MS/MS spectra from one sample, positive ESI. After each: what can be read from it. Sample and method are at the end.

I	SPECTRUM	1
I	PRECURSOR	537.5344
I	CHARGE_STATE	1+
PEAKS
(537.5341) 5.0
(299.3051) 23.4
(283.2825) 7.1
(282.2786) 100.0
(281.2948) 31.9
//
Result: Tentatively N-[2-(hexadecanoylamino)ethyl]hexadecanamide, CCCCCCCCCCCCCCCC(=O)NCCNC(=O)CCCCCCCCCCCCCCC or a related isomer (C34H68N2O2, [M+H]+). Class: Fatty Acyls. RT 7.1 min.
Fragment ions: 281.2948 C18H37N2+ | 282.2786 C18H36NO+ | 299.3051 C18H39N2O+ | 537.5341 precursor
Possible structures for C34H68N2O2 [M+H]+ (probability): N-[2-(hexadecanoylamino)ethyl]hexadecanamide, CCCCCCCCCCCCCCCC(=O)NCCNC(=O)CCCCCCCCCCCCCCC, p=68% | not listed, p=32%

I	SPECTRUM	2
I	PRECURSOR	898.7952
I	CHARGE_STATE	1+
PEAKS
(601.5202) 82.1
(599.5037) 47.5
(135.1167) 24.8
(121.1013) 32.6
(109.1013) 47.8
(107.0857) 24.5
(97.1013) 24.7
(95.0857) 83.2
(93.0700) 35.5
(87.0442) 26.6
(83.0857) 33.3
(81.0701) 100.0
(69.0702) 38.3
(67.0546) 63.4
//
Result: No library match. No formula scored well. Fragments with one fitting formula: 135.1167 C10H15+, 109.1013 C8H13+, 107.0857 C8H11+, 97.1013 C7H13+, 95.0857 C7H11+, 93.0700 C7H9+, 87.0442 C4H7O2+, 83.0857 C6H11+, 81.0701 C6H9+, 69.0702 C5H9+, 67.0546 C5H7+. RT 7.1 min.

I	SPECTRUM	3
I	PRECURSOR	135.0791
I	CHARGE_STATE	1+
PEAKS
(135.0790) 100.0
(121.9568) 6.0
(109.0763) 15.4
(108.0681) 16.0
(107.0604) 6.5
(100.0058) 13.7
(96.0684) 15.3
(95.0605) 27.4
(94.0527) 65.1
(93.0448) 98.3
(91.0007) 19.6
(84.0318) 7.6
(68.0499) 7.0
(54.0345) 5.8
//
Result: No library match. No formula scored well. Neutral losses: HCN to 108.0681. Fragments with one fitting formula: 107.0604 C6H7N2+, 95.0605 C5H7N2+, 93.0448 C5H5N2+, 68.0499 C4H6N+. RT 7.1 min.

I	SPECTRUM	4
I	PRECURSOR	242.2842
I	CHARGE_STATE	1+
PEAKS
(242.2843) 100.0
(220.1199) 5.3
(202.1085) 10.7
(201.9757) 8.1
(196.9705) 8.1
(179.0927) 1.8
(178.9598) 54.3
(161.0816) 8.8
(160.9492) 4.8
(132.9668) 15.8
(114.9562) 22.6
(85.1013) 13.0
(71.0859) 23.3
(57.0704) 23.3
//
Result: Composition C16H36N+; not identified further. RT 7.1 min.

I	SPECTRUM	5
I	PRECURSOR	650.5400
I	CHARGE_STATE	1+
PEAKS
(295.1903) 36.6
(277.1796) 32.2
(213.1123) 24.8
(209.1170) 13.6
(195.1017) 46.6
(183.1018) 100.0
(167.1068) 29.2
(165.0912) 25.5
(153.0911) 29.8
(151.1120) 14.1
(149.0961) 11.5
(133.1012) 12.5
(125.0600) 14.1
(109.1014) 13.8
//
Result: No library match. No formula scored well. Fragments with one fitting formula: 151.1120 C10H15O+, 125.0600 C7H9O2+, 109.1014 C8H13+. RT 7.1 min.

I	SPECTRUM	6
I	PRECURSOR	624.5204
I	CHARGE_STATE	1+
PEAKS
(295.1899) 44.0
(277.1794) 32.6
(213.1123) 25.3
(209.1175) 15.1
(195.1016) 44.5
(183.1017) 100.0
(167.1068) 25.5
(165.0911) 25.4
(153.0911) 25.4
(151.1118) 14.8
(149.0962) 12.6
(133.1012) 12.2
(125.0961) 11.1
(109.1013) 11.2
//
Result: Tentative composition C37H70NO6+. RT 7.1 min.
Fragment ions: 109.1013 C8H13+ | 149.0962 C10H13O+ | 151.1118 C10H15O+ | 153.0911 C9H13O2+ | 165.0911 C10H13O2+ | 167.1068 C10H15O2+ | 183.1017 C10H15O3+ | 195.1016 C11H15O3+ | 209.1175 C12H17O3+ | 213.1123 C11H17O4+ | 277.1794 C17H25O3+ | 295.1899 C17H27O4+

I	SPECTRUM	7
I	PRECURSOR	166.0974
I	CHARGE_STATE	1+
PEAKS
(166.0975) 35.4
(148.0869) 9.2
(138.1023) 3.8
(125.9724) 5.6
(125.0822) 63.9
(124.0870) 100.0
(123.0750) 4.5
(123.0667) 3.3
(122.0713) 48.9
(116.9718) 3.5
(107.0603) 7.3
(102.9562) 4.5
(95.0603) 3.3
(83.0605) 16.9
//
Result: Ion C8H12N3O+, likely [M+H]+ of C8H11N3O; structure open. RT 7.1 min.
Fragment ions: 83.0605 C4H7N2+ (C4H5NO lost) | 107.0603 C6H7N2+ (C2H5NO lost) | 122.0713 C6H8N3+ (C2H4O lost) | 124.0870 C6H10N3+ (C2H2O lost) | 148.0869 C8H10N3+ (H2O lost) | 166.0975 precursor
Possible structures for C8H11N3O [M+H]+ (probability): N-[(2-methylpyrimidin-4-yl)methyl]acetamide, CC(=O)NCc1ccnc(C)n1, p=5% | CC(=O)Cc1cnc(C)nc1N (in silico), p=5% | Cc1ncc(CCC=O)c(N)n1 (in silico), p=3% | not listed, p=87%

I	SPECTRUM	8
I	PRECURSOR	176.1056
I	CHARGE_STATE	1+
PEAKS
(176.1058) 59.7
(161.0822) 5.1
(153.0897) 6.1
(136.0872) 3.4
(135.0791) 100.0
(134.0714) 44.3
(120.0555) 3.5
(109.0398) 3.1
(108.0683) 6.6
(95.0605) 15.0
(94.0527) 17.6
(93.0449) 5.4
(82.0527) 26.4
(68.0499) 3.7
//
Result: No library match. No formula scored well. Fragments with one fitting formula: 134.0714 C7H8N3+. RT 7.2 min.

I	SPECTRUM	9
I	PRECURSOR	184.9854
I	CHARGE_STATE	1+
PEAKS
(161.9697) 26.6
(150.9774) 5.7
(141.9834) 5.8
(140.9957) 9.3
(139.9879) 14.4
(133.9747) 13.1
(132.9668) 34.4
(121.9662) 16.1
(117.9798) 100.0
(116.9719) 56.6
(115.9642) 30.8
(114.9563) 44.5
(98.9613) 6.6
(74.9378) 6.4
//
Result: Likely inorganic or metal-containing ion. RT 7.2 min.

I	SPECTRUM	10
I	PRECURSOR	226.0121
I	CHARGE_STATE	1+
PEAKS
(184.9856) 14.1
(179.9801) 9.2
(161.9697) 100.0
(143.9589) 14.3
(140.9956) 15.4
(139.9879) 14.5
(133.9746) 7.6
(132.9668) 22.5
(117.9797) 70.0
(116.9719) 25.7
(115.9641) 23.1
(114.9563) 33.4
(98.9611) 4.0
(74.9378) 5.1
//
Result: Likely inorganic or metal-containing ion. RT 7.2 min.

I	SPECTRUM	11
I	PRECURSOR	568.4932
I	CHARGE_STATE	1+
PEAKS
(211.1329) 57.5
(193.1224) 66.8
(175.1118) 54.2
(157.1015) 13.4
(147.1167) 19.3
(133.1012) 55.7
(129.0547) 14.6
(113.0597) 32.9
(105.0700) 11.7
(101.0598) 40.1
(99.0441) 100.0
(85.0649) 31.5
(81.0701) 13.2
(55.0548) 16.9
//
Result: Tentative composition C34H66NO5+. Class: Carboxylic acids and derivatives. A better scan would help confirm this. RT 7.2 min.
Fragment ions: 55.0548 C4H7+ | 81.0701 C6H9+ | 85.0649 C5H9O+ | 99.0441 C5H7O2+ | 101.0598 C5H9O2+ | 105.0700 C8H9+ | 113.0597 C6H9O2+ | 129.0547 C6H9O3+ | 147.1167 C11H15+ | 157.1015 C12H13+ | 175.1118 C12H15O+ | 193.1224 C12H17O2+ | 211.1329 C12H19O3+

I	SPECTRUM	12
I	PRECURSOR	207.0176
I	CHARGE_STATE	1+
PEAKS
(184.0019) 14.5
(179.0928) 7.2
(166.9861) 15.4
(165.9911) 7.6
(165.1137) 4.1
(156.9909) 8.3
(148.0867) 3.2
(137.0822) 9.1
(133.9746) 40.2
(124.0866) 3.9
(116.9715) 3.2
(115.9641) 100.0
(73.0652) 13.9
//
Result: Likely inorganic or metal-containing ion. RT 7.2 min.

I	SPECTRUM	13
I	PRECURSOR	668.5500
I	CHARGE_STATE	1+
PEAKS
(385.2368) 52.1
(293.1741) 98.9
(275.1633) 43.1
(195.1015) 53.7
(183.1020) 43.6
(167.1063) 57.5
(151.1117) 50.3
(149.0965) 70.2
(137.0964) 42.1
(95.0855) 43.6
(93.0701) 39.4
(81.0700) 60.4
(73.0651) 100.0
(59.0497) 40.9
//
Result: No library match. No formula scored well. Fragments with one fitting formula: 149.0965 C10H13O+, 137.0964 C9H13O+, 95.0855 C7H11+, 93.0701 C7H9+, 81.0700 C6H9+, 73.0651 C4H9O+, 59.0497 C3H7O+. RT 7.3 min.

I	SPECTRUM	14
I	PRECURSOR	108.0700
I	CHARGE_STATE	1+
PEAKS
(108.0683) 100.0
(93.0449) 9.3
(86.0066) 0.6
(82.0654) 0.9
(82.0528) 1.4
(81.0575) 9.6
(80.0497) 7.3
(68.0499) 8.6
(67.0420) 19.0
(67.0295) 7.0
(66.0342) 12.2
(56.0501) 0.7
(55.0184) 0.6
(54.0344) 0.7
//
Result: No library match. No formula scored well. Fragments with one fitting formula: 93.0449 C5H5N2+, 80.0497 C5H6N+, 68.0499 C4H6N+, 67.0295 C3H3N2+, 66.0342 C4H4N+. RT 7.3 min.

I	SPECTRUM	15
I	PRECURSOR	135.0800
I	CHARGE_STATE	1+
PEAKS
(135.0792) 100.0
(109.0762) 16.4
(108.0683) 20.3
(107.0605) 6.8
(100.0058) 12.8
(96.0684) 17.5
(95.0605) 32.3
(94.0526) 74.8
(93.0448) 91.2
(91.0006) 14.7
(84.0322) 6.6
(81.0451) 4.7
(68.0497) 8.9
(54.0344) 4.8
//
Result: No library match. No formula scored well. Neutral losses: HCN to 108.0683. Fragments with one fitting formula: 107.0605 C6H7N2+, 95.0605 C5H7N2+, 93.0448 C5H5N2+, 81.0451 C4H5N2+, 68.0497 C4H6N+. RT 7.3 min.

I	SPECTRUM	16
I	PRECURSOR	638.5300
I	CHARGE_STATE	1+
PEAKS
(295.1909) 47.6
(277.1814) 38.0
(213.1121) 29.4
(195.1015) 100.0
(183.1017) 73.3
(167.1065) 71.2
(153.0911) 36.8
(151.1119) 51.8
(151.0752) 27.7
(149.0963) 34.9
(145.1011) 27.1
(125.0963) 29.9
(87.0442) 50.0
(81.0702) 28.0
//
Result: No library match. No formula scored well. Fragments with one fitting formula: 151.1119 C10H15O+, 149.0963 C10H13O+, 145.1011 C11H13+, 87.0442 C4H7O2+, 81.0702 C6H9+. RT 7.3 min.

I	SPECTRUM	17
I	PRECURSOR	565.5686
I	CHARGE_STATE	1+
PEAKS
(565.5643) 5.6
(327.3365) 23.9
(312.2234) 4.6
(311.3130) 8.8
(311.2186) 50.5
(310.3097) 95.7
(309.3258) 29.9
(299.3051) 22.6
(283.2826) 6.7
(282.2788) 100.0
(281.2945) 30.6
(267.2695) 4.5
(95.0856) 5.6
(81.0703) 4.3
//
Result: Likely N-[2-(hexadecanoylamino)ethyl]octadecanamide, CCCCCCCCCCCCCCCCCC(=O)NCCNC(=O)CCCCCCCCCCCCCCC or a close isomer (C36H72N2O2, [M+H]+). RT 7.3 min.
Fragment ions: 81.0703 C6H9+ | 95.0856 C7H11+ | 267.2695 C18H35O+ | 281.2945 C18H37N2+ | 282.2788 C18H36NO+ | 299.3051 C18H39N2O+ | 309.3258 C20H41N2+ | 310.3097 C20H40NO+ | 327.3365 C20H43N2O+ | 565.5643 precursor
Possible structures for C36H72N2O2 [M+H]+ (probability): N-[2-(hexadecanoylamino)ethyl]octadecanamide, CCCCCCCCCCCCCCCCCC(=O)NCCNC(=O)CCCCCCCCCCCCCCC, p=72% | not listed, p=28%

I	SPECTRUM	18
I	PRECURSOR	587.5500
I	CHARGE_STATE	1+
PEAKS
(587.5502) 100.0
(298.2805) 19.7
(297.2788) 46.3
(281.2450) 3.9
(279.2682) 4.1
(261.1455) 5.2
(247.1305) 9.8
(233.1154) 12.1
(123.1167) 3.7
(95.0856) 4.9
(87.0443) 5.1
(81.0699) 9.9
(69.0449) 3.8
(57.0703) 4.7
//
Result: Tentatively N-[2-(hexadecanoylamino)ethyl]octadecanamide, CCCCCCCCCCCCCCCCCC(=O)NCCNC(=O)CCCCCCCCCCCCCCC or a related isomer (C36H72N2O2, [M+Na]+). Another ion of the same compound would help confirm this. RT 7.3 min.
Fragment ions: 57.0703 C4H9+ | 69.0449 C3H5N2+ | 81.0699 C6H9+ | 87.0443 C4H7O2+ | 95.0856 C7H11+ | 123.1167 C9H15+ | 279.2682 C19H35O+ | 281.2450 C16H34NaO2+ | 297.2788 C19H37O2+ | 587.5502 precursor

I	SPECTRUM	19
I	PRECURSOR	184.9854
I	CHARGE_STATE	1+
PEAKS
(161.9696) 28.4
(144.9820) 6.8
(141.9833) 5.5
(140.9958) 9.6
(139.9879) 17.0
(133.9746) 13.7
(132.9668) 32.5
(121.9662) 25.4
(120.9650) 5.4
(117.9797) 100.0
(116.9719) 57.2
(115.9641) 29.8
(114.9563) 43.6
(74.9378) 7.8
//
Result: Likely inorganic or metal-containing ion. RT 7.4 min.

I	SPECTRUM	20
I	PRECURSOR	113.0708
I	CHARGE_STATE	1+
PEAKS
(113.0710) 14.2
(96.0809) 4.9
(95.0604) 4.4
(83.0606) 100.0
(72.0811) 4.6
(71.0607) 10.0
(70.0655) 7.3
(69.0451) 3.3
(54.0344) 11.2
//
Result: Ion C5H9N2O+, likely [M+H]+ of C5H8N2O; structure open. RT 7.4 min.
Fragment ions: 54.0344 C3H4N+ (C2H5NO lost) | 70.0655 C4H8N+ (HNCO lost) | 71.0607 C3H7N2+ (C2H2O lost) | 83.0606 C4H7N2+ (CH2O lost) | 95.0604 C5H7N2+ (H2O lost) | 113.0710 precursor

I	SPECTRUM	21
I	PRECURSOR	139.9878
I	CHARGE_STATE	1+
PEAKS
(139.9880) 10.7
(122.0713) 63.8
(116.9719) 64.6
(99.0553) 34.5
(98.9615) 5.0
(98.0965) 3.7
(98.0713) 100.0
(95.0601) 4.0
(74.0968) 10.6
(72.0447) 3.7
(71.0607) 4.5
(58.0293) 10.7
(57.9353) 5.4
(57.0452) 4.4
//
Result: Likely inorganic or metal-containing ion. A better scan would help confirm this. RT 7.4 min.

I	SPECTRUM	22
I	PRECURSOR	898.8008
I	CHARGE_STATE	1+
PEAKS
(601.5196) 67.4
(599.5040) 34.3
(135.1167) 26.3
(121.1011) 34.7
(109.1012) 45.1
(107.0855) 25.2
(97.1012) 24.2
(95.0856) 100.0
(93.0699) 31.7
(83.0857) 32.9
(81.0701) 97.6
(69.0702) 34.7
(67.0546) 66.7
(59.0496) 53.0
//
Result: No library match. No formula scored well. Fragments with one fitting formula: 135.1167 C10H15+, 109.1012 C8H13+, 107.0855 C8H11+, 97.1012 C7H13+, 95.0856 C7H11+, 93.0699 C7H9+, 83.0857 C6H11+, 81.0701 C6H9+, 69.0702 C5H9+, 67.0546 C5H7+, 59.0496 C3H7O+. RT 7.4 min.

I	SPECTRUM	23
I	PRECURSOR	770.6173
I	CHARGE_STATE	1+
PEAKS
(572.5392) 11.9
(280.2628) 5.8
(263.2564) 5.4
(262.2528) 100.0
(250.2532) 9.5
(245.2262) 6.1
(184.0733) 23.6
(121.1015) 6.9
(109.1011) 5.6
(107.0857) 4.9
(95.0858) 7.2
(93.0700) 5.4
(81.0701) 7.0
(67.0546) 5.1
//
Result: Ion C44H84NO9+, likely [M+H]+ of C44H83NO9; structure open. RT 7.5 min.
Fragment ions: 67.0546 C5H7+ | 81.0701 C6H9+ | 93.0700 C7H9+ | 95.0858 C7H11+ | 107.0857 C8H11+ | 109.1011 C8H13+ | 184.0733 C9H12O4+• | 245.2262 C18H29+ | 250.2532 C17H32N+ | 262.2528 C18H32N+ | 280.2628 C18H34NO+ | 572.5392 C38H70NO2+

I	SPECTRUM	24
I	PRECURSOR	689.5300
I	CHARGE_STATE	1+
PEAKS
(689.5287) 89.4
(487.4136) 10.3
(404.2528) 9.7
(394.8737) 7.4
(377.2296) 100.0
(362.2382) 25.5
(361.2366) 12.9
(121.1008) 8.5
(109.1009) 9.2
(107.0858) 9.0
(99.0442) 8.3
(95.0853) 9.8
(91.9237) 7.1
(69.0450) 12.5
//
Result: Tentative composition C38H75NO7P+. The selected precursor is its M+1 isotope peak. RT 7.5 min.

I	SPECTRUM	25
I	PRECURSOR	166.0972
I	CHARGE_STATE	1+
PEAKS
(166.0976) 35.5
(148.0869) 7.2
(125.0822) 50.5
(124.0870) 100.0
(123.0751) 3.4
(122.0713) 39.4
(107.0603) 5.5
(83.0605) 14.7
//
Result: Ion C8H12N3O+, likely [M+H]+ of C8H11N3O; structure open. RT 7.5 min.
Fragment ions: 83.0605 C4H7N2+ (C4H5NO lost) | 107.0603 C6H7N2+ (C2H5NO lost) | 122.0713 C6H8N3+ (C2H4O lost) | 124.0870 C6H10N3+ (C2H2O lost) | 148.0869 C8H10N3+ (H2O lost) | 166.0976 precursor
Possible structures for C8H11N3O [M+H]+ (probability): N-[(2-methylpyrimidin-4-yl)methyl]acetamide, CC(=O)NCc1ccnc(C)n1, p=5% | CC(=O)Cc1cnc(C)nc1N (in silico), p=5% | Cc1ncc(CCC=O)c(N)n1 (in silico), p=3% | not listed, p=87%

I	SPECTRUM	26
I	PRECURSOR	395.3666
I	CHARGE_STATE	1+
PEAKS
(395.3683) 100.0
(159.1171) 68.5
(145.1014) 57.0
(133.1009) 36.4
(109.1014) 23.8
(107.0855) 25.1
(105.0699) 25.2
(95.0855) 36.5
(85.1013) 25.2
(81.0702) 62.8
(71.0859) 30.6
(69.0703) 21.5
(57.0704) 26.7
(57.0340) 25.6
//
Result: Ion C29H47+, likely [M+H-2H2O]+ of C29H50O2; structure open. Class: Steroids and steroid derivatives. RT 7.5 min.
Fragment ions: 57.0704 C4H9+ | 69.0703 C5H9+ | 71.0859 C5H11+ | 81.0702 C6H9+ | 85.1013 C6H13+ | 95.0855 C7H11+ | 105.0699 C8H9+ | 107.0855 C8H11+ | 109.1014 C8H13+ | 145.1014 C11H13+ | 159.1171 C12H15+ | 395.3683 precursor

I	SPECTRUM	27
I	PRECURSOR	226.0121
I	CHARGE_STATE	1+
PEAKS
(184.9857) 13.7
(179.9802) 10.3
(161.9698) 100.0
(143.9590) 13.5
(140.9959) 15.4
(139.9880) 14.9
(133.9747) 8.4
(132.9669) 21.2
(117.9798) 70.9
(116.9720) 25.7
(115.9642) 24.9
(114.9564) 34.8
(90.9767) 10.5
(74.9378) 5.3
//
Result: Likely inorganic or metal-containing ion. RT 7.6 min.

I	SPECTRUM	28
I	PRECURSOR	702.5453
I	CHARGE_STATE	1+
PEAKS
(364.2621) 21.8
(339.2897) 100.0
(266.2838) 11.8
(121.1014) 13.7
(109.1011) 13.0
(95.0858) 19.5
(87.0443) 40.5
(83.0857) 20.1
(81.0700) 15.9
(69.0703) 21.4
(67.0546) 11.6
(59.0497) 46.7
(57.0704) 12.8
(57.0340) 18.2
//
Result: Likely the lipid PE O-34:2 (C39H76NO7P, [M+H]+). RT 7.6 min.
Fragment ions: 57.0340 C3H5O+ | 57.0704 C4H9+ | 59.0497 C3H7O+ | 67.0546 C5H7+ | 69.0703 C5H9+ | 81.0700 C6H9+ | 83.0857 C6H11+ | 87.0443 C4H7O2+ | 95.0858 C7H11+ | 109.1011 C8H13+ | 266.2838 C18H36N+ | 339.2897 C21H39O3+

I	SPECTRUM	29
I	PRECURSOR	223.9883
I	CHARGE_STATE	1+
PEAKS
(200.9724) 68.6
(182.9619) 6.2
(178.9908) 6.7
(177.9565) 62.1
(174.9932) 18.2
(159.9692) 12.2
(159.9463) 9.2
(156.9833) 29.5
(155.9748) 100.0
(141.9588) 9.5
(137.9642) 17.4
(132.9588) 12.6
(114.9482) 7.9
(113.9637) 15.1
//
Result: Likely inorganic or metal-containing ion. RT 7.7 min.

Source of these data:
Species: Homo sapiens
Acquired on: Q Exactive
Clinical group: healthy
Material: oral cavity
Extract: ethanol-water (9:1)
Method: C18 positive ESI, Q Exactive
Title: Amerindians UrbanizationGradient
Tags: feces, urine, skin, urban
Accession: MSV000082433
